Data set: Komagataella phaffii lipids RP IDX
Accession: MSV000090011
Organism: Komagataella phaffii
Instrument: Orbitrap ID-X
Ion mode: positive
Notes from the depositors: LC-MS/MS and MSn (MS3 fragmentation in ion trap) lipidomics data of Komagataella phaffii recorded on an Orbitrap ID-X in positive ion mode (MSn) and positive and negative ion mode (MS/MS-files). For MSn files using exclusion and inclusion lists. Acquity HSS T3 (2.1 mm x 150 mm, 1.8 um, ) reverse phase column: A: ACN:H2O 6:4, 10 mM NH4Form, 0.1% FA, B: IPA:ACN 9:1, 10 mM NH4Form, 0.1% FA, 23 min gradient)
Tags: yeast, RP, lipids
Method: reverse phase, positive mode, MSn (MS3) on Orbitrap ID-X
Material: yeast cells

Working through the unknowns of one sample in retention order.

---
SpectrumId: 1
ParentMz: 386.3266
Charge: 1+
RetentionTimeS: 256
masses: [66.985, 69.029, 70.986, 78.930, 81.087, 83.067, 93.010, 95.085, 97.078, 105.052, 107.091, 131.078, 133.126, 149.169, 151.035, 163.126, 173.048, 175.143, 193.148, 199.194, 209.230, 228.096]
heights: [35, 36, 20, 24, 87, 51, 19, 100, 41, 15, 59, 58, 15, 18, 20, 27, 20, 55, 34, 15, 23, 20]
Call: Tentative composition C22H44NO4+. Much of the strong signal is not assigned to this ion.

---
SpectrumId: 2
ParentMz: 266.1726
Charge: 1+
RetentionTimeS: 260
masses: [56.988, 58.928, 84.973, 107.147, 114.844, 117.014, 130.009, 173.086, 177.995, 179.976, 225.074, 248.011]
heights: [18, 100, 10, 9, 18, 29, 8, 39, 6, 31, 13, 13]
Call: The ion is C13H25NNaO3+. Another ion of the same compound would help confirm this.

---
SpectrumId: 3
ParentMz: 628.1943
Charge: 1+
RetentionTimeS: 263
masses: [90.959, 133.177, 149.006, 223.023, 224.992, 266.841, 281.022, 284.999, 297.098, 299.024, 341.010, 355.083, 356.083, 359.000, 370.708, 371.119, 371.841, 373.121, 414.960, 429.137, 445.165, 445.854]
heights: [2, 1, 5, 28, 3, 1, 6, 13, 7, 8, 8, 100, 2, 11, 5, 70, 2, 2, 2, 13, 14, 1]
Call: Likely siloxane background ion. This scan alone may not settle the call.

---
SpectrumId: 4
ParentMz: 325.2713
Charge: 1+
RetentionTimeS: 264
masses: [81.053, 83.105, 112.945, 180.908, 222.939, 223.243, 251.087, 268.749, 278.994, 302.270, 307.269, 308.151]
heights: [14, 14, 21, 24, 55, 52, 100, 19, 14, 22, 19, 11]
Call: The ion is C18H38NaO3+. Another ion of the same compound would help confirm this.

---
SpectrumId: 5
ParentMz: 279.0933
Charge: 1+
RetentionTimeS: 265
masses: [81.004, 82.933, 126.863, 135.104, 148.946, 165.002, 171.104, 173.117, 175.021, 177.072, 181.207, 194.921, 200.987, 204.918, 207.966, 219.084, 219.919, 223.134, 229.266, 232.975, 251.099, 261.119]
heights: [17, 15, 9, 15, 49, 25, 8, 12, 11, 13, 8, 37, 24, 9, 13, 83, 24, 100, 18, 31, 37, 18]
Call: Neutral losses: CO to 251.099. No confident formula. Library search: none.

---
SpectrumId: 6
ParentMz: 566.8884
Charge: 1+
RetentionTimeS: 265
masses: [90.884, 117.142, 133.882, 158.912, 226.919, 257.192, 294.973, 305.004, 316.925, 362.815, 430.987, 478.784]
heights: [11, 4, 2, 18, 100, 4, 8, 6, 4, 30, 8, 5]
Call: Likely inorganic or metal-containing ion.

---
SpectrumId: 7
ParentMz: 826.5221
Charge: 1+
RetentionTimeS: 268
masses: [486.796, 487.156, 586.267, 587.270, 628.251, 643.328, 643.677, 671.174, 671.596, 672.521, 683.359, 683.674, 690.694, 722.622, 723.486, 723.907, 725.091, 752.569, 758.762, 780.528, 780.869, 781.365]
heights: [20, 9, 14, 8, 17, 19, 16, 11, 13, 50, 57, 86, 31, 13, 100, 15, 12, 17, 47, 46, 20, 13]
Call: Tentative composition C44H77NO11P+. This scan alone may not settle the call. Much of the strong signal is not assigned to this ion.

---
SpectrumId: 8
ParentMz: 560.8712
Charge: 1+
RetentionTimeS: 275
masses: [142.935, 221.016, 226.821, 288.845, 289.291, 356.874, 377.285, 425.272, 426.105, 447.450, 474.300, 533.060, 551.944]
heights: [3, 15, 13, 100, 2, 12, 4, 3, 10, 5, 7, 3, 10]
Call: Likely inorganic or metal-containing ion. This scan alone may not settle the call.

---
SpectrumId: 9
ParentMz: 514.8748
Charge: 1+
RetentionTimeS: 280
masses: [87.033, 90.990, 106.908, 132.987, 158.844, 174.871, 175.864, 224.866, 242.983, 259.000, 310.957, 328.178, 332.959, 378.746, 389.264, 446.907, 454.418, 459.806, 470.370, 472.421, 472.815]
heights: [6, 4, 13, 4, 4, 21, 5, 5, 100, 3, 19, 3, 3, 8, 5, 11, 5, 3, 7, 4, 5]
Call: Likely inorganic or metal-containing ion.

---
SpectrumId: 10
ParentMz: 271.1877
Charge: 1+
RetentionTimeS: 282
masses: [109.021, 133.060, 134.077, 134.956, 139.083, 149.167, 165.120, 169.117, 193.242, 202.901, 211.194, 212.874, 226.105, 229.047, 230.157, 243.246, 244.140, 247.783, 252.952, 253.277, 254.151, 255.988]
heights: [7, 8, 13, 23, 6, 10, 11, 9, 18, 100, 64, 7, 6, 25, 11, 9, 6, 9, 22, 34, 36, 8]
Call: The ion is C13H28NaO4+. Another ion of the same compound would help confirm this. Much of the strong signal is not assigned to this ion.

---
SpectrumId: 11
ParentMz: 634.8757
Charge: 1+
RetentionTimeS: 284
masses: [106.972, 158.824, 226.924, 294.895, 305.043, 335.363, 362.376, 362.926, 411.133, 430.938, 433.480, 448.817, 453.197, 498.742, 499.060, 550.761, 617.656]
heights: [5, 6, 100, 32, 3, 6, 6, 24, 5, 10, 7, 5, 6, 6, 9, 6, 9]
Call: Likely inorganic or metal-containing ion.

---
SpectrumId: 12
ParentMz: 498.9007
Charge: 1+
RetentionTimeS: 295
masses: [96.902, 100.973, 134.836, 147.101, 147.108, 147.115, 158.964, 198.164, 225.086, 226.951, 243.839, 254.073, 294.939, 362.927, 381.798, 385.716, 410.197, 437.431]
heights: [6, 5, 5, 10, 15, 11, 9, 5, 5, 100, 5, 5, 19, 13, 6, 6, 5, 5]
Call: Likely inorganic or metal-containing ion.

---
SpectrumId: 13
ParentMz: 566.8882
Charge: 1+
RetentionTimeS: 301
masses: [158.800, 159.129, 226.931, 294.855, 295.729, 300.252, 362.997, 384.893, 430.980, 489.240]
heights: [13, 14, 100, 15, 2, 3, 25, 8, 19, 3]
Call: Likely inorganic or metal-containing ion.

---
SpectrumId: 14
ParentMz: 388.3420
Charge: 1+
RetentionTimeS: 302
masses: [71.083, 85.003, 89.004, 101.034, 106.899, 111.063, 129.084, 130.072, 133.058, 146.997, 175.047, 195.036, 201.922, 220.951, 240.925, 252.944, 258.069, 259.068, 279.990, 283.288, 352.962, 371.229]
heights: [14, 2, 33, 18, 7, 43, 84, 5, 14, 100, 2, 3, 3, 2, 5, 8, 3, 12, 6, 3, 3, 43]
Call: Tentative composition C22H46NO4+. This scan alone may not settle the call. Much of the strong signal is not assigned to this ion.

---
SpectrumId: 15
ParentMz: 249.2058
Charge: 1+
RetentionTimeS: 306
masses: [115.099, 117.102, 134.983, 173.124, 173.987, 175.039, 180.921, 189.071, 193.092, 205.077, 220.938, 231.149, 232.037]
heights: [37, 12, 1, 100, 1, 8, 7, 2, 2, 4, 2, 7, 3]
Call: The ion is C13H29O4+. This scan alone may not settle the call. Much of the strong signal is not assigned to this ion.

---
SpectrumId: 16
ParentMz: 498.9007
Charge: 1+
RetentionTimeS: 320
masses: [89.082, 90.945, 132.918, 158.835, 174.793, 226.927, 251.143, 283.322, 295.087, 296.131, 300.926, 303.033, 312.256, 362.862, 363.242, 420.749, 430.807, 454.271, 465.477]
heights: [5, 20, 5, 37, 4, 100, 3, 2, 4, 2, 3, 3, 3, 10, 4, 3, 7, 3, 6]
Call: Likely inorganic or metal-containing ion.

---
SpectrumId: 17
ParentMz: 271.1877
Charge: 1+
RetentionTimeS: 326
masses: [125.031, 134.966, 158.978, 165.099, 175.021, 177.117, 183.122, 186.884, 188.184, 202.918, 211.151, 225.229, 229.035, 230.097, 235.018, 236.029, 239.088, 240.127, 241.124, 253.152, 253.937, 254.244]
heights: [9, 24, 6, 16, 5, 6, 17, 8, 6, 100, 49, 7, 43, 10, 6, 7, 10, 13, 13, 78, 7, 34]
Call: The ion is C13H28NaO4+. Another ion of the same compound would help confirm this. Much of the strong signal is not assigned to this ion.

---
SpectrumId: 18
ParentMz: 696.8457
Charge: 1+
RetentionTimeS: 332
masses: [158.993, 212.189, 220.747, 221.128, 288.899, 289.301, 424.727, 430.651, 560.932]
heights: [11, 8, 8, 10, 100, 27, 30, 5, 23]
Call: Likely inorganic or metal-containing ion.

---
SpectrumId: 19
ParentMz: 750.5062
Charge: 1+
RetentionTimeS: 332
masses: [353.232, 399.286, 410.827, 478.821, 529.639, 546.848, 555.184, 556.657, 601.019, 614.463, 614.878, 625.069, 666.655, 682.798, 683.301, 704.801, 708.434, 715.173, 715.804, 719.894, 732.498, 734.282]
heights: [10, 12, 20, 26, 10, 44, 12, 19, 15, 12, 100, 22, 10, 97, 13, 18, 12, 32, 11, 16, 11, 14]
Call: Tentative composition C42H73NO8P+. This scan alone may not settle the call. Much of the strong signal is not assigned to this ion.

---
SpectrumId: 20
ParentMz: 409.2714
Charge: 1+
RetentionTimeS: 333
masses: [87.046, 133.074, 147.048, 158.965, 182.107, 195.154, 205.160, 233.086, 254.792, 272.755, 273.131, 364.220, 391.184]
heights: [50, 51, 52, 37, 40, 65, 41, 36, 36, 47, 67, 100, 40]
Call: The ion is C22H42KO4+. Another ion of the same compound would help confirm this.

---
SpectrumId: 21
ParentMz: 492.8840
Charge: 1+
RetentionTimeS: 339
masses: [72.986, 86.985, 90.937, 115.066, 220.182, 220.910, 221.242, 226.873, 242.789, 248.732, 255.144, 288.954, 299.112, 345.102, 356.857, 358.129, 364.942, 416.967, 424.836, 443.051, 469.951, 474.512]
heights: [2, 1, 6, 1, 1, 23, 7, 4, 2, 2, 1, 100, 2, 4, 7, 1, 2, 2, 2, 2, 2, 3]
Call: Likely inorganic or metal-containing ion.

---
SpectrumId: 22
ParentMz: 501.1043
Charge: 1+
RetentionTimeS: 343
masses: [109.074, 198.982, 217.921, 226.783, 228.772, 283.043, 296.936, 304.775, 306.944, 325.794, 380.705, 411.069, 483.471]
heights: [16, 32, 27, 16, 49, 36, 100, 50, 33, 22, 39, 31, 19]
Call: Likely inorganic or metal-containing ion.
